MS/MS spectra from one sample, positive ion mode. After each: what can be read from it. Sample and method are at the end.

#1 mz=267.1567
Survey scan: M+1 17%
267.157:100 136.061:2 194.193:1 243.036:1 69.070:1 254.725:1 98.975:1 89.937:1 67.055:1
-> Ion formula C13H24NaO4+; adduct and structure open. A better scan would help confirm this. Elutes at 487 s. CE 40.

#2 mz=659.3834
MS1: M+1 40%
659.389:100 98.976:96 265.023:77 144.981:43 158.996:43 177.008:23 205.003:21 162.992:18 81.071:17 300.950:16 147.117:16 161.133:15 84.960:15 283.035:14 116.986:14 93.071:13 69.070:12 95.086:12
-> By mass alone: 161.133 C12H17+, 147.117 C11H15+, 95.086 C7H11+, 93.071 C7H9+, 81.071 C6H9+, 69.070 C5H9+. Formula: undetermined. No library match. Elutes at 487 s. CE 40.

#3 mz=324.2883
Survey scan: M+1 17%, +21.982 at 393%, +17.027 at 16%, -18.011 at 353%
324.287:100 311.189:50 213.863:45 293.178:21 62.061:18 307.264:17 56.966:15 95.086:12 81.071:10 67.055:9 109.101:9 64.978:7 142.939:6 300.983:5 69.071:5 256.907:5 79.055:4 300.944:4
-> By mass alone: 109.101 C8H13+, 95.086 C7H11+, 81.071 C6H9+, 79.055 C6H7+, 69.071 C5H9+, 67.055 C5H7+, 62.061 C2H8NO+. Formula: undetermined. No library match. Elutes at 487 s. CE 40.

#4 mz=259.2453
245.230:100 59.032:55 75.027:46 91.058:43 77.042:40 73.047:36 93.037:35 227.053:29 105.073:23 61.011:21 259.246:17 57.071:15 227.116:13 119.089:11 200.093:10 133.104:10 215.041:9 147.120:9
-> By mass alone: 57.071 C4H9+. Formula: undetermined. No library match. The spectrum may be mixed. Elutes at 487 s. CE 40.

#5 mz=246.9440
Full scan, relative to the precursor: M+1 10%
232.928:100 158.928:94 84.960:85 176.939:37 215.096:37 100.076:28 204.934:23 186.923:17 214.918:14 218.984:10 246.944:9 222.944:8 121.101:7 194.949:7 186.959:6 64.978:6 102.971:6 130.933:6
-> Reads as inorganic or metal-containing ion. Confidence 0.80. Elutes at 487 s. CE 40.

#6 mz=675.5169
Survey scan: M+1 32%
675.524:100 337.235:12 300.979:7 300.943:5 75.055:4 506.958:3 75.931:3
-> Reads as inorganic or metal-containing ion. Confidence 0.65. Elutes at 488 s. CE 40.

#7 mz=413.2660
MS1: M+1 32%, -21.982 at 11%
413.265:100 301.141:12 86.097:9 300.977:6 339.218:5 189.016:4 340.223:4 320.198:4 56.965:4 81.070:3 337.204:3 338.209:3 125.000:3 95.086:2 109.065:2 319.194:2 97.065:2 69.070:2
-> By mass alone: 97.065 C6H9O+, 95.086 C7H11+, 86.097 C5H12N+, 81.070 C6H9+, 69.070 C5H9+. Formula: undetermined. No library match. Elutes at 488 s. CE 40.

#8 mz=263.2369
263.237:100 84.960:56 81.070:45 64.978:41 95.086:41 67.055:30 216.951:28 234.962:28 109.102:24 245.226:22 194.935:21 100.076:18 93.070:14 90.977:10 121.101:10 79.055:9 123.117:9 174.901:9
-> Ion formula C18H31O+; adduct and structure open. Class: Fatty Acyls. A better scan would help confirm this. Confidence 0.98. The spectrum may be mixed. Elutes at 489 s. CE 40.
Fragment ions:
67.055: C5H7+ (C13H24O lost)
79.055: C6H7+ (C12H24O lost)
81.070: C6H9+ (C12H22O lost)
93.070: C7H9+ (C11H22O lost)
95.086: C7H11+ (C11H20O lost)
109.102: C8H13+ (C10H18O lost)
121.101: C9H13+ (C9H18O lost)
123.117: C9H15+ (C9H16O lost)
245.226: C18H29+ (H2O lost)
263.237: C18H31O+ (precursor)

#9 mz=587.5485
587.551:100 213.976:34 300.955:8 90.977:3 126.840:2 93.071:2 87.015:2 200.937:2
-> Reads as inorganic or metal-containing ion. Confidence 0.65. The spectrum may be mixed. Elutes at 489 s. CE 40.

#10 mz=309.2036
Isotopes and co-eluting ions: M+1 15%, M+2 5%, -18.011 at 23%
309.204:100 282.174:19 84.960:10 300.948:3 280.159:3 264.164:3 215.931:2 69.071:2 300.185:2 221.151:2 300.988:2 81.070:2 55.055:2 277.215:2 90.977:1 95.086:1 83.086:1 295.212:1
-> C16H30NaO4+; most likely C16H30O4 as [M+Na]+. No structure assigned. Elutes at 489 s. CE 40.

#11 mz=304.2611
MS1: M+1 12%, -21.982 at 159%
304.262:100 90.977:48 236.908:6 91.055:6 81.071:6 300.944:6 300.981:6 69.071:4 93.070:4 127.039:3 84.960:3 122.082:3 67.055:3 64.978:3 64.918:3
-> By mass alone: 122.082 C4H12NO3+, 93.070 C7H9+, 91.055 C7H7+, 81.071 C6H9+, 69.071 C5H9+, 67.055 C5H7+. Formula: undetermined. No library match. Elutes at 489 s. CE 40.

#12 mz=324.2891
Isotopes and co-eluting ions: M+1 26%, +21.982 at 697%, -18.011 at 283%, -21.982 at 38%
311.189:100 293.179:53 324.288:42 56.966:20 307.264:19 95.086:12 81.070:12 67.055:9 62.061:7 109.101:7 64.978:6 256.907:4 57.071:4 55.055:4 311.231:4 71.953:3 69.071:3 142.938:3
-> Ion formula C20H38NO2+; adduct and structure open. A better scan would help confirm this. Some main peaks are unassigned, so the spectrum may be mixed. Elutes at 489 s. CE 40.

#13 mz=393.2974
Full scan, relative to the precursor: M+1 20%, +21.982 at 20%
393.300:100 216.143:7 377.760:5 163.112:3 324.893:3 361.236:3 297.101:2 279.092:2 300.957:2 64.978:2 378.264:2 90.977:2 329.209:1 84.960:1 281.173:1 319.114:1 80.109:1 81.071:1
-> By mass alone: 81.071 C6H9+. Formula: undetermined. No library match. Elutes at 490 s. CE 40.

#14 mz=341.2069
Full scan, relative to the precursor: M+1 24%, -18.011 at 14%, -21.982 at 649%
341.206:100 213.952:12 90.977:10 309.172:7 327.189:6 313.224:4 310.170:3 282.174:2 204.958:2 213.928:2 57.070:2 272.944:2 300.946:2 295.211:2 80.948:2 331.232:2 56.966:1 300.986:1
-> By mass alone: 57.070 C4H9+. Formula: undetermined. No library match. Elutes at 490 s. CE 40.

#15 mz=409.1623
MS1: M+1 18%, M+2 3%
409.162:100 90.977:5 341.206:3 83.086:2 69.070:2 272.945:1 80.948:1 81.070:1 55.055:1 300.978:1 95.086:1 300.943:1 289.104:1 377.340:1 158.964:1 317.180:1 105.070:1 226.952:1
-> By mass alone: 105.070 C8H9+, 95.086 C7H11+, 83.086 C6H11+, 81.070 C6H9+, 69.070 C5H9+, 55.055 C4H7+. Formula: undetermined. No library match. Elutes at 490 s. CE 40.

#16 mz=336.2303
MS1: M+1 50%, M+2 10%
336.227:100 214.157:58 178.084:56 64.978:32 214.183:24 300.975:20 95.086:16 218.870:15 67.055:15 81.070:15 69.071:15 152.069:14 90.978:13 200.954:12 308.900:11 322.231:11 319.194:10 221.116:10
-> By mass alone: 95.086 C7H11+, 81.070 C6H9+, 69.071 C5H9+, 67.055 C5H7+. Formula: undetermined. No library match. Elutes at 491 s. CE 40.

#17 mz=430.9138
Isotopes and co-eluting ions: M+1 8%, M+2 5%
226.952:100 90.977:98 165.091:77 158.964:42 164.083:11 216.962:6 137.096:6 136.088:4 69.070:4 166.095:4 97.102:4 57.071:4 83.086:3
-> Probably not a sample metabolite as such: salt cluster ion, C6O6F9Na4+. Confidence 0.85. Elutes at 491 s. CE 40.

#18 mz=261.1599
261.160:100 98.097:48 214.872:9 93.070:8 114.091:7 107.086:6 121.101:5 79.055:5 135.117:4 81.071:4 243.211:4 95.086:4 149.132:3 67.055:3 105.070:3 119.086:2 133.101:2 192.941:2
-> C15H21N2O2+; most likely C15H20N2O2 as [M+H]+. No structure assigned. Confidence 0.77. The spectrum may be mixed. Elutes at 491 s. CE 40.
Fragment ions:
67.055: C5H7+ (C10H14N2O2 lost)
79.055: C6H7+ (C9H14N2O2 lost)
81.071: C6H9+ (C9H12N2O2 lost)
93.070: C7H9+ (C8H12N2O2 lost)
95.086: C7H11+ (C8H10N2O2 lost)
98.097: C6H12N+ (C9H9NO2 lost)
105.070: C8H9+ (C7H12N2O2 lost)
107.086: C8H11+ (C7H10N2O2 lost)
114.091: C6H12NO+ (C9H9NO lost)
119.086: C9H11+ (C6H10N2O2 lost)
121.101: C9H13+ (C6H8N2O2 lost)
133.101: C10H13+ (C5H8N2O2 lost)
135.117: C10H15+ (C5H6N2O2 lost)
149.132: C11H17+ (C4H4N2O2 lost)
261.160: C15H21N2O2+ (precursor)

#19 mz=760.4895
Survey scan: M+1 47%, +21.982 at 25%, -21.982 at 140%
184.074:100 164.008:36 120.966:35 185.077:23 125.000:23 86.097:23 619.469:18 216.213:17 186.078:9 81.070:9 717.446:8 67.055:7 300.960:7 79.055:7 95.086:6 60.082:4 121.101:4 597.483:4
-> Tentative composition C41H72NNaO8P+. Class: Glycerophospholipids. Confidence 0.87. Elutes at 491 s. CE 40.
Fragment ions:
60.082: C3H10N+
67.055: C5H7+
79.055: C6H7+
81.070: C6H9+
86.097: C5H12N+
95.086: C7H11+
121.101: C9H13+
164.008: C2H8NNaO4P+
717.446: C39H67NaO8P+ (C2H5N lost)

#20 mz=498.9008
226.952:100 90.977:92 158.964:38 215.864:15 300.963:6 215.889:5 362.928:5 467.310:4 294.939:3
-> Probably not a sample metabolite as such: salt cluster ion, C7H3O10F6Na6+. Confidence 0.96. The spectrum may be mixed. Elutes at 491 s. CE 40.

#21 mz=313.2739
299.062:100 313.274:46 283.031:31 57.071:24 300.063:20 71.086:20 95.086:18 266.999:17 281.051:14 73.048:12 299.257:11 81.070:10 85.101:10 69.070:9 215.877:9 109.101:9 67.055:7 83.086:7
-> By mass alone: 109.101 C8H13+, 95.086 C7H11+, 85.101 C6H13+, 83.086 C6H11+, 81.070 C6H9+, 71.086 C5H11+, 69.070 C5H9+, 67.055 C5H7+, 57.071 C4H9+. Formula: undetermined. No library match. The spectrum may be mixed. Elutes at 491 s. CE 40.

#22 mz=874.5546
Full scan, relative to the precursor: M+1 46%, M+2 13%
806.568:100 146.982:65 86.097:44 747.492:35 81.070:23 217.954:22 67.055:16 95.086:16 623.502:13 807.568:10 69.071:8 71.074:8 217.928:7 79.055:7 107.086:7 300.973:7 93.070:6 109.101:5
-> By mass alone: 107.086 C8H11+, 95.086 C7H11+, 93.070 C7H9+, 86.097 C5H12N+, 81.070 C6H9+, 79.055 C6H7+, 69.071 C5H9+, 67.055 C5H7+. Formula: undetermined. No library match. Elutes at 491 s. CE 40.

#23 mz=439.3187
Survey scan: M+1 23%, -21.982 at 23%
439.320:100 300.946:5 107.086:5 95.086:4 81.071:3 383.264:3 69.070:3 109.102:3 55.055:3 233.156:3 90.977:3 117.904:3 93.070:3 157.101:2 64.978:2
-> Tentative composition C27H44NaO3+. Confidence 0.76. Elutes at 492 s. CE 40.
Fragment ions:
55.055: C4H7+
69.070: C5H9+
81.071: C6H9+
93.070: C7H9+
95.086: C7H11+
107.086: C8H11+
109.102: C8H13+
157.101: C12H13+
439.320: C27H44NaO3+ (precursor)
Structure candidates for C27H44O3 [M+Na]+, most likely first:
Secalciferol, C=C1CCC(O)CC1=CC=C1CCCC2(C)C1CCC2C(C)CCC(O)C(C)(C)O, p=0.36
6-hydroperoxy-9,10-seco-4,7,10(19)-cholestatrien-3-ol, C=C1CCC(O)C=C1C(C=C1CCCC2(C)C1CCC2C(C)CCCC(C)C)OO, p=0.05
5alpha,8alpha-epidioxycholest-6-en-3beta-ol, CC(C)CCCC(C)C1CCC2C1(C)CCC1C23C=CC2(CC(O)CCC12C)OO3, p=0.05
not listed, p=0.54

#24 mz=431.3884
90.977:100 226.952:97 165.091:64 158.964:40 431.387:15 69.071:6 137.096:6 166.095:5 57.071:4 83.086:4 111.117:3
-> Ion formula C29H51O2+; adduct and structure open. Some main peaks are unassigned, so the spectrum may be mixed. The spectrum may be mixed. Elutes at 492 s. CE 40.

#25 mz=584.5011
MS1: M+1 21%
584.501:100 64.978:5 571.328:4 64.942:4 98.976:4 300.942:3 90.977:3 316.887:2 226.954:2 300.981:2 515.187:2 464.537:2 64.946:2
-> Reads as inorganic or metal-containing ion. Confidence 0.65. Elutes at 492 s. CE 40.

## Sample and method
Organism or sample type: Triticum aestivum
Instrument: Thermo Q Exactive HF-X Orbitrap
Method: positive polarity, C18
Material: grain
Strain: Zhengmai 7698
Extract: 80% methanol
Sample: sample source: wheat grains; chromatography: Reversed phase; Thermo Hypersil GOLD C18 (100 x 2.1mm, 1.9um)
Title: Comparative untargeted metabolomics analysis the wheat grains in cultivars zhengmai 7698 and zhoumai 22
